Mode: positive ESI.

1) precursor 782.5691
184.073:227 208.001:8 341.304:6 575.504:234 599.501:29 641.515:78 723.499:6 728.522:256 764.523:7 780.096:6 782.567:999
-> Ion C44H81NO8P+, likely [M+H]+ of C44H80NO8P; structure open. Observed at 324 s.

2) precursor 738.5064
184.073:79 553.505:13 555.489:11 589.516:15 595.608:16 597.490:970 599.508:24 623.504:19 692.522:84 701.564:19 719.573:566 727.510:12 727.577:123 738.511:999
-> Assigned ions: 597.490 C39H65O4+, 184.073 C5H15NO4P+. Tentative composition C41H73NO8P+. Observed at 338 s.

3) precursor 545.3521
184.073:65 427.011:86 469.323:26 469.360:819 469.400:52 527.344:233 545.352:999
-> Ranked ion formulas (unconfirmed): C28H54N2O4PS+ (87% of fragment height). The first would be C28H53N2O4PS as [M+H]+. If C28H54N2O4PS+: fragment formulas: 527.344 C28H52N2O3PS+, 184.073 C5H15NO4P+. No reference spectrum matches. Observed at 328 s.

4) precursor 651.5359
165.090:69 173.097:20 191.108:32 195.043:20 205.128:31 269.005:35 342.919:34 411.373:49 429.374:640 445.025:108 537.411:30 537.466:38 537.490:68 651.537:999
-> Main product ions: 429.374 C29H49O2+, 165.090 C10H13O2+. Tentative composition C43H71O4+. Observed at 325 s.

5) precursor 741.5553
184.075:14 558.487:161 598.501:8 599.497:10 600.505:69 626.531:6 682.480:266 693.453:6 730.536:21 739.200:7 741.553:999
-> Neutral losses: C3H9N to 682.480. Fragment formulas: 682.480 C36H70NNaO7P+, 184.075 C12H10NO+. Ion C39H79N2NaO7P+, likely [M+Na]+ of C39H79N2O7P; structure open. Observed at 335 s.

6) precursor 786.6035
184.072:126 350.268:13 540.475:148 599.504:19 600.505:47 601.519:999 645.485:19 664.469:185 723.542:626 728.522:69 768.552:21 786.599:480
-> Main product ions: 728.522 C40H75NO8P+, 601.519 C39H69O4+. Tentative composition C44H85NO8P+. Observed at 321 s.

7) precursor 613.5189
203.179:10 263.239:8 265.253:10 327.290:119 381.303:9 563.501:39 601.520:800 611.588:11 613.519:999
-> Ranked ion formulas (unconfirmed): C40H69O4+ (90% of fragment height). The first would be C40H68O4 as [M+H]+. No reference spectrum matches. Observed at 333 s.

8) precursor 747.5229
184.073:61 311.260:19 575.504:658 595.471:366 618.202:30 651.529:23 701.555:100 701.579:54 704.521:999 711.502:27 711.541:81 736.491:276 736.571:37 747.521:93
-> Tentative composition C40H76O10P+. This ion alone may not settle the call. Some main peaks are unassigned, so the spectrum may be mixed. Observed at 326 s.

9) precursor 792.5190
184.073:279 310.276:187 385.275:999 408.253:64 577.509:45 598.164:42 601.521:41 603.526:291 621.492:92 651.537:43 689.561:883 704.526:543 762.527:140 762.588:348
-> A weak lead: PS O-38:7, C44H74NO9P, [M+H]+. Observed at 328 s.

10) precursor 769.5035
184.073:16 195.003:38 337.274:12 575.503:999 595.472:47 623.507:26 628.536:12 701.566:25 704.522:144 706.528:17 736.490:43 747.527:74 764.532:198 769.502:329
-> Tentative composition C40H75NaO10P+. Observed at 326 s.

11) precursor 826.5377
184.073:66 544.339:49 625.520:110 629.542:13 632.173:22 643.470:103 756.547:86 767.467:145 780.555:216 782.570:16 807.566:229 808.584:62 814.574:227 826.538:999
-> Tentative composition C46H78NNaO8P+. This scan alone may not settle the call. Observed at 331 s.

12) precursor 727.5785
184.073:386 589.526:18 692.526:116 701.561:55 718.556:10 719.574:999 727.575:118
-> Main product ions: 701.561 C39H78N2O6P+, 184.073 C5H15NO4P+. Tentative composition C41H80N2O6P+. Some main peaks are unassigned, so the spectrum may be mixed. Observed at 338 s.

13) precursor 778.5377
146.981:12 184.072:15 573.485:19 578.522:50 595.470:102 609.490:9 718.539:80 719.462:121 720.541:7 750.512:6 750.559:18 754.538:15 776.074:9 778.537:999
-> Neutral losses: C3H9N to 719.462. A weak lead: PC 34:3, C42H78NO8P, [M+Na]+. Observed at 345 s.

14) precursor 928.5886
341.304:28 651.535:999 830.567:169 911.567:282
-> A weak lead: PI 40:6, C49H83O13P, [M+NH4]+. Observed at 346 s.

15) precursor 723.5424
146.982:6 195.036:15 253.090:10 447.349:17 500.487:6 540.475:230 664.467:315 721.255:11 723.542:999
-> Neutral losses: C3H9N to 664.467. A weak lead: SM 34:2;O2, C39H77N2O6P, [M+Na]+. Observed at 320 s.

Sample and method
Organism or sample type: Rattus norvegicus
Preparation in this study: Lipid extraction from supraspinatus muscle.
Material: supraspinatus muscle
Time: 30 days after surgery
Health: rotator cuff tear
Setting: left shoulder
Data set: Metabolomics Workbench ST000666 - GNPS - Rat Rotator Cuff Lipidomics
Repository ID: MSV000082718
